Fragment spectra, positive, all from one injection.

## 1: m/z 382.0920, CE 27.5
intense (50-100%): 364.082 [C20H14NO6+]; 382.092 [C20H16NO7+ precursor]
moderate (15-50%): 147.044 [C9H7O2+]; 175.039 [C10H7O3+]; 190.050 [C10H8NO3+]; 308.091 [C18H14NO4+]; 336.086 [C19H14NO5+]; 354.097 [C19H16NO6+]
faint (0-15%): 174.055 [C10H8NO2+]; 193.050 [C10H9O4+]; 292.061 [C17H10NO4+]; 296.092 [C17H14NO4+]; 320.054 [C18H10NO5+]; 321.063; 322.070; 324.086 [C18H14NO5+]; 333.062; 334.071 [C19H12NO5+]
Likely formula C20H15NO7 ([M+H]+, ion C20H16NO7+).
Chance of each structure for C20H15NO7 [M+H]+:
- COc1ccc2c(c1OC)C(=O)N1C=Cc3cc4c(cc3C(=O)C21O)OCO4 (in silico): 0.11
- not listed: 0.89

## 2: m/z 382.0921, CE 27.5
intense (50-100%): 206.081; 364.082 [C20H14NO6+]; 382.090 [C20H16NO7+ precursor]
moderate (15-50%): 188.070 [C11H10NO2+]; 320.055 [C18H10NO5+]
faint (0-15%): 149.023 [C8H5O3+]; 206.048; 234.076 [C12H12NO4+]; 292.060; 322.070; 338.102 [C19H16NO5+]; 339.111; 348.049; 349.059; 350.065 [C19H12NO6+]; 352.081 [C19H14NO6+]; 354.133; 367.105
Composition C20H16NO7+; not identified further. Likely class: Isoquinolines and derivatives.

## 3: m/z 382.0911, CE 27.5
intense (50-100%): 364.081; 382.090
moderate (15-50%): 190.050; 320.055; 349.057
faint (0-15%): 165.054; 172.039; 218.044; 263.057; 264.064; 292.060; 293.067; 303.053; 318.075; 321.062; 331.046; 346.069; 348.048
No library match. Candidate ion formulas, none certain: C18H17NNaO7+ (94% of fragment height). Precursor loses H2O to 364.081.

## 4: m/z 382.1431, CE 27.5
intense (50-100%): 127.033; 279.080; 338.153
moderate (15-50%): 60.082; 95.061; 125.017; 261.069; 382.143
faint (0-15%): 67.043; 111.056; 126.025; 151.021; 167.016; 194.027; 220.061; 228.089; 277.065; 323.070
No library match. Candidate ion formulas, none certain: C17H24N3O5S+ (91% of fragment height). If right, neutral C17H23N3O5S, [M+H]+. Under C17H24N3O5S+: peaks explained: 338.153 C16H24N3O3S+, 323.070 C14H15N2O5S+, 279.080 C13H15N2O3S+, 277.065 C13H13N2O3S+, 261.069 C13H13N2O2S+, 220.061 C11H10NO4+, 194.027 C9H8NO2S+, 167.016 C8H7O2S+, 151.021 C8H7OS+, 127.033 C5H7N2S+, 125.017 C5H5N2S+, 111.056 C5H7N2O+, 95.061 C5H7N2+, 60.082 C3H10N+. Precursor loses CO2 to 338.153.

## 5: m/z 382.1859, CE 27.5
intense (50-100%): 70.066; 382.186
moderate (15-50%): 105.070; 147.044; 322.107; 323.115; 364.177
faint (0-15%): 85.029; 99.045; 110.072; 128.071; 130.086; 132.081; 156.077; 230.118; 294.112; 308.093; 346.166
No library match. Formula: undetermined. Low-mass fragments fit 130.086 C6H12NO2+, 128.071 C6H10NO2+, 105.070 C8H9+, 99.045 C5H7O2+.

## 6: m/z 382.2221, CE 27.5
intense (50-100%): 382.223 [C20H32NO6+ precursor]
moderate (15-50%): 163.076 [C10H11O2+]; 164.071 [C9H10NO2+]
faint (0-15%): 97.102 [C7H13+]; 105.070 [C8H9+]; 121.101 [C9H13+]; 137.060 [C8H9O2+]; 145.065 [C10H9O+]; 147.044 [C9H7O2+]; 149.060 [C9H9O2+]; 161.059 [C10H9O2+]; 163.063 [C9H9NO2+•]; 180.102 [C10H14NO2+]; 320.188; 322.108; 346.202 [C20H28NO4+]; 364.175; 364.216
Likely formula C20H31NO6 ([M+H]+, ion C20H32NO6+).

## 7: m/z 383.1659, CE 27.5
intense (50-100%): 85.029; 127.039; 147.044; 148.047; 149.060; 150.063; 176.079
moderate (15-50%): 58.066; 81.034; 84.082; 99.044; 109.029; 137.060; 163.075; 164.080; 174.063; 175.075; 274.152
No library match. Formula: undetermined. Low-mass fragments fit 127.039 C6H7O3+, 109.029 C6H5O2+, 99.044 C5H7O2+, 85.029 C4H5O2+, 84.082 C5H10N+, 81.034 C5H5O+.

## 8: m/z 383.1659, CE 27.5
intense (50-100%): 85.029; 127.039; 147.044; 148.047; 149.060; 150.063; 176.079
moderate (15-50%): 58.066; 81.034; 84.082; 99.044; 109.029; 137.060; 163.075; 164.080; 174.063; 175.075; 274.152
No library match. Formula: undetermined. Low-mass fragments fit 127.039 C6H7O3+, 109.029 C6H5O2+, 99.044 C5H7O2+, 85.029 C4H5O2+, 84.082 C5H10N+, 81.034 C5H5O+.

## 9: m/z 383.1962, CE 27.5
intense (50-100%): 336.123; 337.131 [C20H19NO4+•]; 352.154 [C21H22NO4+]; 383.197 [C22H27N2O4+ precursor]
moderate (15-50%): 308.128 [C19H18NO3+]; 322.107
faint (0-15%): 177.055; 294.113; 320.095; 320.128 [C20H18NO3+]; 322.142
Likely formula C22H26N2O4 ([M+H]+, ion C22H27N2O4+). Likely class: Isoquinolines and derivatives.
Chance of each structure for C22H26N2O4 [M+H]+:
- tofisoline, CCc1c(C)[n+]([NH-])c(-c2ccc(OC)c(OC)c2)c2cc(OC)c(OC)cc12: 0.21
- not listed: 0.79

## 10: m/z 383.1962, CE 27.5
intense (50-100%): 336.123; 337.131 [C20H19NO4+•]; 352.154 [C21H22NO4+]; 383.197 [C22H27N2O4+ precursor]
moderate (15-50%): 308.128 [C19H18NO3+]; 322.107
faint (0-15%): 177.055; 294.113; 320.095; 320.128 [C20H18NO3+]; 322.142
Likely formula C22H26N2O4 ([M+H]+, ion C22H27N2O4+). Likely class: Isoquinolines and derivatives.
Chance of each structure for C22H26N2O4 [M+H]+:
- tofisoline, CCc1c(C)[n+]([NH-])c(-c2ccc(OC)c(OC)c2)c2cc(OC)c(OC)cc12: 0.21
- not listed: 0.79

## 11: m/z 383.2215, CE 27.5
intense (50-100%): 81.071 [C6H9+]; 201.091 [C13H13O2+]; 229.086 [C14H13O3+]; 351.196 [C23H27O3+]; 383.222 [C24H31O4+ precursor]
moderate (15-50%): 69.071 [C5H9+]; 93.070 [C7H9+]; 109.102 [C8H13+]; 135.117 [C10H15+]; 187.075 [C12H11O2+]; 215.107 [C14H15O2+]; 261.112 [C15H17O4+]; 267.138 [C18H19O2+]; 295.133 [C19H19O3+]; 299.129 [C18H19O4+]; 323.200 [C22H27O2+]; 327.159 [C20H23O4+]
faint (0-15%): 243.138 [C16H19O2+]
Best ion formula, uncertain: C24H31O4+.

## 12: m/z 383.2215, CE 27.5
intense (50-100%): 383.221 [C24H31O4+ precursor]
moderate (15-50%): 177.055 [C10H9O3+]; 189.091 [C12H13O2+]; 255.138 [C17H19O2+]; 323.201 [C22H27O2+]; 351.195 [C23H27O3+]
faint (0-15%): 81.071 [C6H9+]; 93.070 [C7H9+]; 109.102 [C8H13+]; 119.086 [C9H11+]; 123.117 [C9H15+]; 133.101 [C10H13+]; 145.029 [C9H5O2+]; 221.133 [C17H17+]; 237.128 [C17H17O+]; 253.122 [C17H17O2+]; 267.136; 283.133 [C18H19O3+]
Best ion formula, uncertain: C24H31O4+.

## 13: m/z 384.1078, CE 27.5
intense (50-100%): 174.055 [C10H8NO2+]; 356.113 [C19H18NO6+]; 384.108 [C20H18NO7+ precursor]
moderate (15-50%): 149.060 [C9H9O2+]; 338.102 [C19H16NO5+]; 366.098 [C20H16NO6+]
faint (0-15%): 91.055 [C7H7+]; 144.045 [C9H6NO+]; 147.044 [C9H7O2+]; 165.054 [C9H9O3+]; 176.070 [C10H10NO2+]; 308.092 [C18H14NO4+]; 324.087 [C18H14NO5+]; 333.065; 336.051 [C18H10NO6+]; 336.087 [C19H14NO5+]; 348.088 [C20H14NO5+]; 351.072
[M+H]+ of C20H17NO7; probably chilenine, COc1ccc2c(c1OC)C(=O)N1CCc3cc4c(cc3C(=O)C21O)OCO4 or a near isomer.
Chance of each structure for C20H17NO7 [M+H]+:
- chilenine, COc1ccc2c(c1OC)C(=O)N1CCc3cc4c(cc3C(=O)C21O)OCO4: 0.20
- COc1ccc2c(c1OC)C(=O)N1CCc3cc4c(cc3C1(O)C2=O)OCO4: 0.19
- COc1ccc2c(c1OC)C(=O)OC2(O)C1=NCCc2cc3c(cc21)OCO3: 0.08
- not listed: 0.53

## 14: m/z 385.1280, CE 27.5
intense (50-100%): 385.128 [C21H21O7+ precursor]
moderate (15-50%): 307.096 [C19H15O4+]
faint (0-15%): 81.071 [C6H9+]; 137.060 [C8H9O2+]; 165.055 [C9H9O3+]; 181.050 [C9H9O4+]; 235.076 [C16H11O2+]; 247.075 [C17H11O2+]; 249.092 [C17H13O2+]; 264.078 [C17H12O3+•]; 265.086 [C17H13O3+]; 267.104; 279.102 [C18H15O3+]; 282.088 [C17H14O4+•]; 293.079; 295.096 [C18H15O4+]; 325.109; 357.133 [C20H21O6+]
Best ion formula, uncertain: C21H21O7+.

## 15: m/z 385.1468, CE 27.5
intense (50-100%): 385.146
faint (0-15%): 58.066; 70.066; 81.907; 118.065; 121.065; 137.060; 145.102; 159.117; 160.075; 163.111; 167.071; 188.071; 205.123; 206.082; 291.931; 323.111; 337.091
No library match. Formula: undetermined. Low-mass fragments fit 159.117 C12H15+, 121.065 C8H9O+, 118.065 C8H8N+.

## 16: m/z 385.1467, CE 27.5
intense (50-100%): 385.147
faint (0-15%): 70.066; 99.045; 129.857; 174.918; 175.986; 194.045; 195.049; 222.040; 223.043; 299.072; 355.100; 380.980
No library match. Formula: undetermined. Low-mass fragments fit 70.066 C4H8N+.

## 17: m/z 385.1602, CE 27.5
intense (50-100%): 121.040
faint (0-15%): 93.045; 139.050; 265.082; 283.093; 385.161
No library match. Candidate ion formulas, none certain: C17H25N2O8+ (100% of fragment height). If right, neutral C17H24N2O8, [M+H]+. Under C17H25N2O8+: main product ions: 283.093 C12H15N2O6+, 139.050 C6H7N2O2+, 121.040 C6H5N2O+, 93.045 C5H5N2+.

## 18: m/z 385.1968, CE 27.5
intense (50-100%): 121.065 [C8H9O+]
moderate (15-50%): 86.061 [C4H8NO+]; 98.061 [C5H8NO+]; 138.091 [C8H12NO+]; 194.081 [C10H12NO3+]; 212.092 [C10H14NO4+]; 230.102 [C10H16NO5+]
faint (0-15%): 70.066; 97.029 [C5H5O2+]; 103.054; 182.081 [C9H12NO3+]; 185.098; 186.106; 213.087; 223.071; 241.082; 259.092; 341.163
Best ion formula, uncertain: C18H29N2O7+.
Chance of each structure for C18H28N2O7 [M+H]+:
- NCCc1ccc(OC(=O)CCCNCC(=O)C(O)C(O)C(O)CO)cc1 (in silico): 0.09
- O=C(CCCNCC1(O)OC(CO)C(O)C1O)NCCc1ccc(O)cc1 (in silico): 0.03
- not listed: 0.88

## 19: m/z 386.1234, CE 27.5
intense (50-100%): 386.123 [C20H20NO7+ precursor]
moderate (15-50%): 294.076 [C17H12NO4+]; 322.071 [C18H12NO5+]; 368.111
faint (0-15%): 58.066; 108.045 [C6H6NO+]; 126.055 [C6H8NO2+]; 147.044 [C9H7O2+]; 175.039 [C10H7O3+]; 207.066 [C11H11O4+]; 239.094 [C15H13NO2+•]; 265.085 [C17H13O3+]; 266.081 [C16H12NO3+]; 295.085 [C17H13NO4+•]; 296.102; 310.071 [C17H12NO5+]; 310.108 [C18H16NO4+]; 354.096
Likely formula C20H19NO7 ([M+H]+, ion C20H20NO7+).

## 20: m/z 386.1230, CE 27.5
intense (50-100%): 204.066 [C11H10NO3+]
moderate (15-50%): 176.071 [C10H10NO2+]
faint (0-15%): 121.065 [C8H9O+]; 149.060; 193.050; 308.091; 358.128; 386.126 [C20H20NO7+ precursor]
Best ion formula, uncertain: C20H20NO7+.
Chance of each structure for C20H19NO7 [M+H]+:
- COc1cccc(C2CC(=O)Nc3cc4c(cc32)OCCO4)c1OCC(=O)O (in silico): 0.14
- not listed: 0.86

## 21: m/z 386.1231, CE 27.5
intense (50-100%): 386.123 [C20H20NO7+ precursor]
moderate (15-50%): 294.076 [C17H12NO4+]; 322.071 [C18H12NO5+]; 368.111
faint (0-15%): 126.055 [C6H8NO2+]; 147.044 [C9H7O2+]; 175.039 [C10H7O3+]; 207.065 [C11H11O4+]; 239.094 [C15H13NO2+•]; 250.086 [C16H12NO2+]; 266.081 [C16H12NO3+]; 278.081 [C17H12NO3+]; 295.084 [C17H13NO4+•]; 310.107 [C18H16NO4+]; 312.086 [C17H14NO5+]; 326.102 [C18H16NO5+]; 337.095; 354.098 [C19H16NO6+]
Likely formula C20H19NO7 ([M+H]+, ion C20H20NO7+).

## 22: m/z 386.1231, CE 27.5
intense (50-100%): 386.123 [C20H20NO7+ precursor]
moderate (15-50%): 294.076 [C17H12NO4+]; 322.071 [C18H12NO5+]; 368.111
faint (0-15%): 126.055 [C6H8NO2+]; 147.044 [C9H7O2+]; 175.039 [C10H7O3+]; 207.065 [C11H11O4+]; 239.094 [C15H13NO2+•]; 250.086 [C16H12NO2+]; 266.081 [C16H12NO3+]; 278.081 [C17H12NO3+]; 295.084 [C17H13NO4+•]; 310.107 [C18H16NO4+]; 312.086 [C17H14NO5+]; 326.102 [C18H16NO5+]; 337.095; 354.098 [C19H16NO6+]
Likely formula C20H19NO7 ([M+H]+, ion C20H20NO7+).

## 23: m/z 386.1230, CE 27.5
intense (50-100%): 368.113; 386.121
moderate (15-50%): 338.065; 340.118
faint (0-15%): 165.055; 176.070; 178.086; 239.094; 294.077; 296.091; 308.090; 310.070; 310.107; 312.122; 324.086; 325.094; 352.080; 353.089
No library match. Candidate ion formulas, none certain: C20H20NO7+ (93% of fragment height). If right, neutral C20H19NO7, [M+H]+. Under C20H20NO7+: fragments: 368.113 C20H18NO6+, 340.118 C19H18NO5+, 338.065 C18H12NO6+, 324.086 C18H14NO5+, 310.070 C17H12NO5+, 296.091 C17H14NO4+, 294.077 C17H12NO4+, 176.070 C10H10NO2+, 165.055 C9H9O3+. Precursor loses H2O to 368.113, CH2O2 to 340.118.

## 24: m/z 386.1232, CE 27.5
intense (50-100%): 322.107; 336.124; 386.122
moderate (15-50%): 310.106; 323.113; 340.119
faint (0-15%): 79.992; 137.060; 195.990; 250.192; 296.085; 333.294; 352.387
Best ion formula, uncertain: C20H20NO7+.

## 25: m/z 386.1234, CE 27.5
intense (50-100%): 386.123 [C20H20NO7+ precursor]
moderate (15-50%): 294.076 [C17H12NO4+]; 322.071 [C18H12NO5+]; 368.111
faint (0-15%): 58.066; 108.045 [C6H6NO+]; 126.055 [C6H8NO2+]; 147.044 [C9H7O2+]; 175.039 [C10H7O3+]; 207.066 [C11H11O4+]; 239.094 [C15H13NO2+•]; 265.085 [C17H13O3+]; 266.081 [C16H12NO3+]; 295.085 [C17H13NO4+•]; 296.102; 310.071 [C17H12NO5+]; 310.108 [C18H16NO4+]; 354.096
Likely formula C20H19NO7 ([M+H]+, ion C20H20NO7+).

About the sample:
Source given for the study: Coptis chinensis
Mass spectrometer: Q Exactive
Title: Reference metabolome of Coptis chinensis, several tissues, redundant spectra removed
